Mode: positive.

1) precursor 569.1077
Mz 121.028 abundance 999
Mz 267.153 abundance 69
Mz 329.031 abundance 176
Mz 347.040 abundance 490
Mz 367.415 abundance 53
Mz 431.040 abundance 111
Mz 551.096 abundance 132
Best ion formula, uncertain: C31H21O11+. Confidence 0.77. tR 13.7 min.
Candidates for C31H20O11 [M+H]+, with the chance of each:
- COc1cc(O)c2c(=O)cc(-c3cc(O)c(O)c(-c4c(O)cc(O)c5c(=O)cc(-c6ccc(O)cc6)oc45)c3)oc2c1 (13%)
- not listed (87%)
Annotated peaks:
- 121.028 = C7H5O2+
- 551.096 = C31H19O10+ loss of H2O

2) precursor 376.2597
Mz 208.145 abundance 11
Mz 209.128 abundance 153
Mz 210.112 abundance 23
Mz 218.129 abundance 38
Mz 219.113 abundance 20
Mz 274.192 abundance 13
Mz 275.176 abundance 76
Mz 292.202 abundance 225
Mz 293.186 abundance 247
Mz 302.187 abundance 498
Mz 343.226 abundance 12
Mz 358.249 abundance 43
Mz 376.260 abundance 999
[M+H]+ of C21H33N3O3, probably CC(C)(C)C(=O)Nc1cc(NC(=O)C(C)(C)C)cc(NC(=O)C(C)(C)C)c1. Confidence 0.75. tR 14.2 min.
Candidates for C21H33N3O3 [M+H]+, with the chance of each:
- CC(C)(C)C(=O)Nc1cc(NC(=O)C(C)(C)C)cc(NC(=O)C(C)(C)C)c1 (75%)
- not listed (25%)
Annotated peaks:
- 209.128 = C11H17N2O2+
- 210.112 = C11H16NO3+
- 218.129 = C12H16N3O+
- 219.113 = C12H15N2O2+
- 275.176 = C16H23N2O2+
- 293.186 = C16H25N2O3+ loss of C5H9N
- 302.187 = C19H26O3+•
- 376.260 = C21H34N3O3+ precursor

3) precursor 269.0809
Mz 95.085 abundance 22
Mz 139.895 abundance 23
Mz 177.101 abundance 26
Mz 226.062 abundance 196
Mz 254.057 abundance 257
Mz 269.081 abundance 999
Likely formula C16H12O4 ([M+H]+, ion C16H13O4+). Confidence 0.89. tR 14.3 min.
Candidates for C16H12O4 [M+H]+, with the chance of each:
- Trigraecum, COc1cc2c(=O)cc(-c3ccccc3)oc2cc1O (7%)
- Tectochrysin, COc1cc(O)c2c(=O)cc(-c3ccccc3)oc2c1 (5%)
- not listed (88%)
Annotated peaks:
- 226.062 = C14H10O3+•
- 254.057 = C15H10O4+•
- 269.081 = C16H13O4+ precursor

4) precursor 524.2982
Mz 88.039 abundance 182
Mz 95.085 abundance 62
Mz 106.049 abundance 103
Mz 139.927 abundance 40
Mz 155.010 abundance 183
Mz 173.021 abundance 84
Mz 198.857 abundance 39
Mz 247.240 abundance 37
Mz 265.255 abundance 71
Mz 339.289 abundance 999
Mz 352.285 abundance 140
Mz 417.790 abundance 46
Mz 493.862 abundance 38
Tentatively the lipid LPS 18:1 (C24H46NO9P, [M+H]+). Confidence 0.64. tR 13.8 min.
Annotated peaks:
- 88.039 = C3H6NO2+
- 95.085 = C7H11+
- 106.049 = C3H8NO3+
- 155.010 = C3H8O5P+
- 173.021 = C3H10O6P+
- 339.289 = C21H39O3+

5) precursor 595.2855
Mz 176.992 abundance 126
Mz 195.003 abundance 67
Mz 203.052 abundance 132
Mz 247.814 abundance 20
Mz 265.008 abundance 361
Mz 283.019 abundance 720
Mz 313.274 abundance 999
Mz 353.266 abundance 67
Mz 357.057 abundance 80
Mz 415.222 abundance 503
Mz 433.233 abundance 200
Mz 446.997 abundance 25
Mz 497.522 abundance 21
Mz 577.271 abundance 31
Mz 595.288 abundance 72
Probably LPI 16:0, C25H49O12P, as [M+Na]+. Confidence 0.84. tR 14.2 min.
Annotated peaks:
- 176.992 = C3H7NaO5P+
- 195.003 = C3H9NaO6P+
- 203.052 = C6H12NaO6+
- 265.008 = C6H11NaO8P+
- 283.019 = C6H13NaO9P+
- 313.274 = C19H37O3+
- 353.266 = C19H38NaO4+
- 357.057 = C11H18O11P+
- 433.233 = C21H38O7P+
- 595.288 = C25H49NaO12P+ precursor

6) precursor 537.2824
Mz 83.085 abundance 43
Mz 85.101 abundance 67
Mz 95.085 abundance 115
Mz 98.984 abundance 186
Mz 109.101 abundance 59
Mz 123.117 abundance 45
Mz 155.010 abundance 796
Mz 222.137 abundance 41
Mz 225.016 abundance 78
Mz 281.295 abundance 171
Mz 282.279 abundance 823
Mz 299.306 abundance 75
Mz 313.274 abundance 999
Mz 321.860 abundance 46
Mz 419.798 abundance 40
Tentatively the lipid LPI 16:0 (C25H49O12P, [M+H-2H2O]+). This ion alone may not settle the call. Confidence 0.53. tR 14.2 min.
Annotated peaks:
- 83.085 = C6H11+
- 85.101 = C6H13+
- 95.085 = C7H11+
- 98.984 = H4O4P+
- 109.101 = C8H13+
- 123.117 = C9H15+
- 155.010 = C3H8O5P+
- 313.274 = C19H37O3+

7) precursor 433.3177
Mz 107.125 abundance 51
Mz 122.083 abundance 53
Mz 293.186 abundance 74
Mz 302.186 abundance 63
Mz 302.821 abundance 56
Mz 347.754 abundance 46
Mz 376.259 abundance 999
Tentative formulas, best first: C24H41N4O3+ (63% of fragment height). tR 14.3 min.

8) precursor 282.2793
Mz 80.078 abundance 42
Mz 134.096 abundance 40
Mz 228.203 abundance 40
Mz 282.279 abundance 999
Best ion formula, uncertain: C18H36NO+. tR 13.9 min.

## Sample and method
Organism or sample type: Sorghum bicolor
MS platform: Orbitrap Fusion
Study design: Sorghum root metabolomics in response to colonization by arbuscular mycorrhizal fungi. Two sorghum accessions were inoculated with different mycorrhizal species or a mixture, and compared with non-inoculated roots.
Sample metadata: method: HSS T3 reversed-phase LC, positive ESI, Orbitrap Fusion; strain: accession PI56; material: root
Project: Sorghum Root Metabolomics
